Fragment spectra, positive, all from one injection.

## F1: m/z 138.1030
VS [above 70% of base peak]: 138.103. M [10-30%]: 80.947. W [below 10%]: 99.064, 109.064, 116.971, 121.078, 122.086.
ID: Ion formula C7H12N3+; adduct and structure open. A better scan would help confirm this. Retention 798 s.

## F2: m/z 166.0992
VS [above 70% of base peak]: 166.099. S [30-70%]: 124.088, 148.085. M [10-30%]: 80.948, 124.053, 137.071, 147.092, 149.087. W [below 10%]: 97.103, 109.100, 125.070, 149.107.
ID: Mass differences fit C2H2O to 124.088, C3H6 to 124.053. No confident formula. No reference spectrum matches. Retention 800 s.

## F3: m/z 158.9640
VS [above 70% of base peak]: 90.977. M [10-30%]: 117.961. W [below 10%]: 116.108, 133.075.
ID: Likely salt cluster ion: C2H2O4Na3+. A better scan would help confirm this. Confidence 0.95. Retention 801 s.

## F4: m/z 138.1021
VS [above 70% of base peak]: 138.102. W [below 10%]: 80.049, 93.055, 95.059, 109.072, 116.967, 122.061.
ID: Tentative composition C7H12N3+. Retention 802 s.

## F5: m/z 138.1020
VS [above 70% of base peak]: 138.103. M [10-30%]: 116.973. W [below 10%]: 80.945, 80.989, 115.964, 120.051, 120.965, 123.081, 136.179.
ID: Tentative composition C7H12N3+. A better scan would help confirm this. Retention 803 s.

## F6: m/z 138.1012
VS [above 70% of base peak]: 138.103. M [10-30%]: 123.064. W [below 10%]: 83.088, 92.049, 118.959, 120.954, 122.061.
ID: Tentative composition C7H12N3+. A better scan would help confirm this. Retention 804 s.

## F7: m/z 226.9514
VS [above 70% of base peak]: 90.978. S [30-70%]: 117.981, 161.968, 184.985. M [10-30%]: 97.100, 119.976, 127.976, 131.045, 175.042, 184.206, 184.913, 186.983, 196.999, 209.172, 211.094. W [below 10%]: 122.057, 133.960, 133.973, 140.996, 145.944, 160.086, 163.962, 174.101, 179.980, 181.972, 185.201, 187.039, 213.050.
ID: Reads as inorganic or metal-containing ion. A better scan would help confirm this. Confidence 0.78. Retention 806 s.

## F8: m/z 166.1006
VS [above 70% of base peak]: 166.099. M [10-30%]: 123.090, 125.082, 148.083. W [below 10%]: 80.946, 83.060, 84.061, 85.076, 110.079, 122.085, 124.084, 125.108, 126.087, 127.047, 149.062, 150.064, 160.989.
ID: No confident formula. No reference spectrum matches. Retention 808 s.

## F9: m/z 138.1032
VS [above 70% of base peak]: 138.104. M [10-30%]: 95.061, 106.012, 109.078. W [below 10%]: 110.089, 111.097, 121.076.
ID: Likely formula C7H11N3 ([M+H]+, ion C7H12N3+). Retention 809 s.

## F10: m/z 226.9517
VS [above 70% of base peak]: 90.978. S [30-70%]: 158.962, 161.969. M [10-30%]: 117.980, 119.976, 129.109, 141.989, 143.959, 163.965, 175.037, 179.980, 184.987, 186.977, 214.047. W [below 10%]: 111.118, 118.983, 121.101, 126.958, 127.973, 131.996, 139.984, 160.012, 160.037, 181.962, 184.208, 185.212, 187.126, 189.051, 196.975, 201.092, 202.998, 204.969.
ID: Reads as inorganic or metal-containing ion. A better scan would help confirm this. Confidence 0.78. Retention 809 s.

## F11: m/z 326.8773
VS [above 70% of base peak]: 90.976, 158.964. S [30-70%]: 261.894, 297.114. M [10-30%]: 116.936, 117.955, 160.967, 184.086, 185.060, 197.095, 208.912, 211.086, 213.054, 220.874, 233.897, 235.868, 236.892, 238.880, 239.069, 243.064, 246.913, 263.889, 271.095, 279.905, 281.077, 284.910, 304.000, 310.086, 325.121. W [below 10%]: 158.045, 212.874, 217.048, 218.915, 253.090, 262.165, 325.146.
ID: Reads as inorganic or metal-containing ion. A better scan would help confirm this. Confidence 0.68. Retention 810 s.

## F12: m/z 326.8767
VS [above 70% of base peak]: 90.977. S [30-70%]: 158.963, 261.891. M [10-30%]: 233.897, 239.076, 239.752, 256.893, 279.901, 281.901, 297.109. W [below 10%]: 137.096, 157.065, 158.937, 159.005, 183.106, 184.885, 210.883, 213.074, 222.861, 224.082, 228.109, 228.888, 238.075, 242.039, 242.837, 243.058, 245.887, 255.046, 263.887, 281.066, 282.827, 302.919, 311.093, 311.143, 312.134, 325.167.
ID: Reads as inorganic or metal-containing ion. A better scan would help confirm this. Confidence 0.72. Retention 811 s.

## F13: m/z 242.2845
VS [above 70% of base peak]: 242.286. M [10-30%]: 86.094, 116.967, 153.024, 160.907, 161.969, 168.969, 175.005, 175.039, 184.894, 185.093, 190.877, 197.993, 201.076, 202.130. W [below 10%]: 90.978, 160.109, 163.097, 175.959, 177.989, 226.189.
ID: Tentative composition C16H36N+. Retention 811 s.

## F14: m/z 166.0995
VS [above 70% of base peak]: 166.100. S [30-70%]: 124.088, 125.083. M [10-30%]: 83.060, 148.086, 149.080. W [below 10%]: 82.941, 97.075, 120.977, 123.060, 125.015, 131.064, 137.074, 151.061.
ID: Mass differences fit C2H2O to 124.088. No confident formula. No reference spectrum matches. Retention 812 s.

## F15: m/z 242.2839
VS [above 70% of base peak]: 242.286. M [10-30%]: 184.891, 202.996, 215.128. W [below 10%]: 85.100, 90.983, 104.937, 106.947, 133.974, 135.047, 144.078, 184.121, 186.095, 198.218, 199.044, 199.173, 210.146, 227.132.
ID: Tentative composition C16H36N+. Retention 812 s.

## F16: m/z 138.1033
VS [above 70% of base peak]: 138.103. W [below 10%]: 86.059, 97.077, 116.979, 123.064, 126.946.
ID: Tentative composition C7H12N3+. A better scan would help confirm this. Retention 812 s.

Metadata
Organism: Citrus sinensis
Mass spectrometer: maXis 4G
Study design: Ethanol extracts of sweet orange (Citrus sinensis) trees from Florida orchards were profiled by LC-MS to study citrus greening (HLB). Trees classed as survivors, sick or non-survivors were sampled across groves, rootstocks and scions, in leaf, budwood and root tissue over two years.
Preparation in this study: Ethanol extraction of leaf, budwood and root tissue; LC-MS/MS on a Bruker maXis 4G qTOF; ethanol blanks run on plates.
This injection: strain: Hamlin scion; setting: orchard grove; genotype: rootstock Swingle; health: Sick; material: Roots; extract: ethanol; disease rating: 3.5
Dataset: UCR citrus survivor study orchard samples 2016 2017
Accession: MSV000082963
